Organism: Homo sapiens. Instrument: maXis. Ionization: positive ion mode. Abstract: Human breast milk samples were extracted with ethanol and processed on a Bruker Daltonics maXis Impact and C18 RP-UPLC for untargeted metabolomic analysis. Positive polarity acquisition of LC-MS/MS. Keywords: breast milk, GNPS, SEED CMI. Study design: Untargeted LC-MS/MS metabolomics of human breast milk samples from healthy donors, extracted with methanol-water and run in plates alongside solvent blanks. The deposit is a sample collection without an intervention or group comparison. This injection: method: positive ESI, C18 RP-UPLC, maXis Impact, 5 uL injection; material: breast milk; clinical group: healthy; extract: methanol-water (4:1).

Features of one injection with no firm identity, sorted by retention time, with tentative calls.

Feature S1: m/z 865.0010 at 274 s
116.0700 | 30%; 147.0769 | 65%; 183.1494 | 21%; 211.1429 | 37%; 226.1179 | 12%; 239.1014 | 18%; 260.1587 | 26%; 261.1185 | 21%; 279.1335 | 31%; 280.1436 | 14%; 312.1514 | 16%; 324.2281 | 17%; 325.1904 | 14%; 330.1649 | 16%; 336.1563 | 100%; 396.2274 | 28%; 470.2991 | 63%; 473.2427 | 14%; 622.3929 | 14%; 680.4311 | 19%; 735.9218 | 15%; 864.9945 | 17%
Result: By mass alone: 116.0700 C5H10NO2+.

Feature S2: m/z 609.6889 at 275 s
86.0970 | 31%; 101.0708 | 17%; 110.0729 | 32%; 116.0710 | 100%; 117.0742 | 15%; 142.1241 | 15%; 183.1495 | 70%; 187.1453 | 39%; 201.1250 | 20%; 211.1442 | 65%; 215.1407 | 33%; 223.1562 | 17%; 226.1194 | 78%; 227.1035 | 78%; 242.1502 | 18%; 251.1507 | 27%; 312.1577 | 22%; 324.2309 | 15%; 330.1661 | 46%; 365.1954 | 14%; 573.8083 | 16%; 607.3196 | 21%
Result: By mass alone: 116.0710 C5H10NO2+, 101.0708 C4H9N2O+, 86.0970 C5H12N+.

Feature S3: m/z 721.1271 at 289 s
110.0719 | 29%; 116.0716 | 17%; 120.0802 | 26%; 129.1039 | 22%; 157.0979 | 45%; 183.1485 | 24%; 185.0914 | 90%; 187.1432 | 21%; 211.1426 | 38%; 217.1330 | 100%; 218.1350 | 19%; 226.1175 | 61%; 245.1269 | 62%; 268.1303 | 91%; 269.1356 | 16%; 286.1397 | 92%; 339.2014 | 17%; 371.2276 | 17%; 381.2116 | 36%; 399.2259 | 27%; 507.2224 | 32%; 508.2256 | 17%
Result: By mass alone: 120.0802 C8H10N+.

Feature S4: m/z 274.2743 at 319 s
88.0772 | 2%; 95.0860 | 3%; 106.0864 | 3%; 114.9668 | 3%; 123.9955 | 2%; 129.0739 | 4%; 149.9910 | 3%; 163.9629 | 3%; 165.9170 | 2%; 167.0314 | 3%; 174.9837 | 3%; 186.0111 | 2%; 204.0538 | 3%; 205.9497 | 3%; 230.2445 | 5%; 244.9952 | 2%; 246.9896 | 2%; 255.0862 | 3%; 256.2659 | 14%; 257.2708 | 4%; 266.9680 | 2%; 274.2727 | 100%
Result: Ion formula probably C16H36NO2+.

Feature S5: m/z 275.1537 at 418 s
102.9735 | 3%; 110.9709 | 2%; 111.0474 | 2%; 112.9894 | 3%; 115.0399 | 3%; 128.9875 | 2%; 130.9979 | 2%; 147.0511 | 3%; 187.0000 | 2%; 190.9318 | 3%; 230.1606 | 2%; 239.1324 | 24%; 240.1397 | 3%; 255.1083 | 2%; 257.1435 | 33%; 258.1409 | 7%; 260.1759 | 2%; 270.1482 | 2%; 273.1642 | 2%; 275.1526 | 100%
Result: Losses from the precursor: H2O to 257.1435, 2 H2O to 239.1324.

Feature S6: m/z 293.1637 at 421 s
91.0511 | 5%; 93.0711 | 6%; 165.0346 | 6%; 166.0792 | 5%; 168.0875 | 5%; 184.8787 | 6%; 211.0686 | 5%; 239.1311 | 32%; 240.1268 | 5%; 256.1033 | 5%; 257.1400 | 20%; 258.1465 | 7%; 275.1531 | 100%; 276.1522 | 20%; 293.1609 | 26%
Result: Ranked ion formulas (unconfirmed): C19H21N2O+ 0.86. Top candidate: [M+H]+ of C19H20N2O. Losses from the precursor: H2O to 275.1531.

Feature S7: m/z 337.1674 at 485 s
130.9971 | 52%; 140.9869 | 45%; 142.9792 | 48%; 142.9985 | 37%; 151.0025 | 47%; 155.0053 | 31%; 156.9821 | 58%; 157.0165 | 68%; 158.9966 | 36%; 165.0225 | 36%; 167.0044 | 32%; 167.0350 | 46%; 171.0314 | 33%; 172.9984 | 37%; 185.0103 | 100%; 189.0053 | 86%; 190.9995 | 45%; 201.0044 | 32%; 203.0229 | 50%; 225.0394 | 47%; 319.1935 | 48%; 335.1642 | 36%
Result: Reads as metal adduct ion. This scan alone may not settle the call.

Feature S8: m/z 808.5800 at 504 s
107.0953 | 6%; 146.9821 | 35% (C2H5NaO4P+); 147.0046 | 5%; 184.0737 | 100%; 185.0758 | 6%; 208.0011 | 5%; 314.2687 | 5% (C18H36NO3+); 321.8689 | 4%; 343.2220 | 6%; 464.4677 | 6%; 601.5043 | 6%; 603.5372 | 41%; 603.6147 | 6%; 605.2515 | 4%; 617.5126 | 8%; 625.5164 | 86%; 626.5350 | 18%; 627.5153 | 14%; 749.5084 | 47% (C41H75NaO8P+ (loss of C3H9N)); 750.5000 | 15%; 762.3689 | 5%; 808.5822 | 72% (C44H84NNaO8P+ (precursor))
Result: Ion formula probably C44H84NNaO8P+. Class: Glycerophospholipids.
